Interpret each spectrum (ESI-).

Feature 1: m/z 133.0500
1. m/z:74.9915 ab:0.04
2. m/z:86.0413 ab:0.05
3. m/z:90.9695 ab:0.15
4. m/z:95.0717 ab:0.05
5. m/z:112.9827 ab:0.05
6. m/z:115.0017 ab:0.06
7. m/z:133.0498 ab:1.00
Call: The ion is C5H9O4-. A better scan would help confirm this. Retention time: 21.9 min. Energy setting: 35.

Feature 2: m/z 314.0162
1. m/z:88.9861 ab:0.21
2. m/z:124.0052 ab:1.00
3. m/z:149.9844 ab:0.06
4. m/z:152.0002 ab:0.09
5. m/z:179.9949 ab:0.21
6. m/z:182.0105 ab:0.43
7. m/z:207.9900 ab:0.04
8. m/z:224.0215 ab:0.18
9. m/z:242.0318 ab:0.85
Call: The ion is C8H12NO10S-. Retention time: 9.3 min. Energy setting: 35.

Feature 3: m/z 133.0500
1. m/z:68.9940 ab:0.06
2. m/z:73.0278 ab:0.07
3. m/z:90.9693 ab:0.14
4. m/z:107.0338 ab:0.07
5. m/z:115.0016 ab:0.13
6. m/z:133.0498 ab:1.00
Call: Ion formula probably C5H9O4-. A better scan would help confirm this. Retention time: 15.2 min. Energy setting: 35.

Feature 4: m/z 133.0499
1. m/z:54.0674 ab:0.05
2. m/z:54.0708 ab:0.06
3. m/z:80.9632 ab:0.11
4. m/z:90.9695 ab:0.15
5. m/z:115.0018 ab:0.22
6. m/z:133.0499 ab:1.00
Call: The ion is C5H9O4-. Retention time: 14.4 min. Energy setting: 35.

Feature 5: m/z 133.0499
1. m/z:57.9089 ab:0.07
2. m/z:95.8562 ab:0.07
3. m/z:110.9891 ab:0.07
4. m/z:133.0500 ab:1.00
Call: The ion is C5H9O4-. Retention time: 23.5 min. Energy setting: 35.

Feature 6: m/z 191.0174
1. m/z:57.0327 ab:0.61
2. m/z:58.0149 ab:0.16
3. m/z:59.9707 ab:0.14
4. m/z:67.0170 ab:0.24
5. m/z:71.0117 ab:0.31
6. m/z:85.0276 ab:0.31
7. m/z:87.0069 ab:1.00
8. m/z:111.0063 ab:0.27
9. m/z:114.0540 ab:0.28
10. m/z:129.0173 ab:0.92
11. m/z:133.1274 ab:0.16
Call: C6H7O7-; most likely C6H8O7 as [M-H]-. No structure assigned. Much of the strong signal is not assigned to this ion. Retention time: 3.0 min. Energy setting: 35.

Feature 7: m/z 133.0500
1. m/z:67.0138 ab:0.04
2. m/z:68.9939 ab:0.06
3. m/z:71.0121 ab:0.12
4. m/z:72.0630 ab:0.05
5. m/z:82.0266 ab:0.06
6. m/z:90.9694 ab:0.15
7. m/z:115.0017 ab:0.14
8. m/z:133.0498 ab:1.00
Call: Ion formula probably C5H9O4-. A better scan would help confirm this. Retention time: 16.9 min. Energy setting: 35.

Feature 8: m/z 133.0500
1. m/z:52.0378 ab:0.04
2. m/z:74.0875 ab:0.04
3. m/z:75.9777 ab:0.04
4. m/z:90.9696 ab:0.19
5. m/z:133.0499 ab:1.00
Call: The ion is C5H9O4-. Retention time: 20.7 min. Energy setting: 35.

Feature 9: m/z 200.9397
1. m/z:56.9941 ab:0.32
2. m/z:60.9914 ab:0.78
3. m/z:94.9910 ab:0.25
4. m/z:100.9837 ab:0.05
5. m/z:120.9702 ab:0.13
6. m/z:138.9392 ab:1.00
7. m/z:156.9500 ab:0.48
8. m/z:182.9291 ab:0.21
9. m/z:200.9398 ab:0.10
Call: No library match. No formula scored well. Precursor loses H2O to 182.9291, CO2 to 156.9500. Retention time: 18.6 min. Energy setting: 35.

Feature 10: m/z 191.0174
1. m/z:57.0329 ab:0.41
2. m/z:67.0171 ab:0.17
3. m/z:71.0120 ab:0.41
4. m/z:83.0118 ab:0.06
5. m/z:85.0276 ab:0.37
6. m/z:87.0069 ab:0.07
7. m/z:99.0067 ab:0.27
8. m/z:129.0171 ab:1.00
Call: The ion is C6H7O7-. Much of the strong signal is not assigned to this ion. Retention time: 5.5 min. Energy setting: 35.

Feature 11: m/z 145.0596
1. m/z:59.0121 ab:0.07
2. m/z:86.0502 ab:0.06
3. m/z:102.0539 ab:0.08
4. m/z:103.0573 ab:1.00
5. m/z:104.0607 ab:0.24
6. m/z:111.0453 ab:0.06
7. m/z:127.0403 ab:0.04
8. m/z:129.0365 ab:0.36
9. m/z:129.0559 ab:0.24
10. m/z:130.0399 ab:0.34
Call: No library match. No formula scored well. Retention time: 7.6 min. Energy setting: 40.

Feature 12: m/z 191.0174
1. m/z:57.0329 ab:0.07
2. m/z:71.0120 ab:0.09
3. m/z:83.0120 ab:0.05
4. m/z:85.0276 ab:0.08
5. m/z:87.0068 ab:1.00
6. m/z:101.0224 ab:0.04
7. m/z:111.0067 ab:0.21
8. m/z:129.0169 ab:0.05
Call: C6H7O7-; most likely C6H8O7 as [M-H]-. No structure assigned. Much of the strong signal is not assigned to this ion. Retention time: 9.1 min. Energy setting: 35.

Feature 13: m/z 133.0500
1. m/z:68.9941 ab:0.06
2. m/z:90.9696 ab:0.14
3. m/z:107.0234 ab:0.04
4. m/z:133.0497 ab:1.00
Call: The ion is C5H9O4-. Retention time: 21.5 min. Energy setting: 35.

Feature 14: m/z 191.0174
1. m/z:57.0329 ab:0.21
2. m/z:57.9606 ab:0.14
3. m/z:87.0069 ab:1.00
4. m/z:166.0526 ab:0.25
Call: C6H7O7-; most likely C6H8O7 as [M-H]-. No structure assigned. Much of the strong signal is not assigned to this ion. Retention time: 24.9 min. Energy setting: 35.

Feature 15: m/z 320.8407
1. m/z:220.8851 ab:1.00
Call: Likely inorganic or metal-containing ion. Retention time: 18.8 min. Energy setting: 35.

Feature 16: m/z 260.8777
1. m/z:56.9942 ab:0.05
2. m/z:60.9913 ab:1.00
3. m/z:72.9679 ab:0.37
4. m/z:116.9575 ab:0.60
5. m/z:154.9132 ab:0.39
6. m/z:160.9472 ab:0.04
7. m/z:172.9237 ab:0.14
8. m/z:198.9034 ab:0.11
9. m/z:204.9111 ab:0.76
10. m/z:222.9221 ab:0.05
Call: Likely inorganic or metal-containing ion. The spectrum may be mixed. Retention time: 18.9 min. Energy setting: 35.

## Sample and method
Organism or sample type: Mus musculus
Mass spectrometer: Thermo Q Exactive Orbitrap
Preparation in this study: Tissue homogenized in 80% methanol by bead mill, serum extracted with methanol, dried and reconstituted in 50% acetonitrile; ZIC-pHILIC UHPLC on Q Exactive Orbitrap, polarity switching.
Sample metadata: genotype: wild type dam; treatment: 13C-glucose infusion of dam for 3 hours; health: normal pregnancy (euglycemic); material: fetal brain; time: embryonic day 18
Dataset: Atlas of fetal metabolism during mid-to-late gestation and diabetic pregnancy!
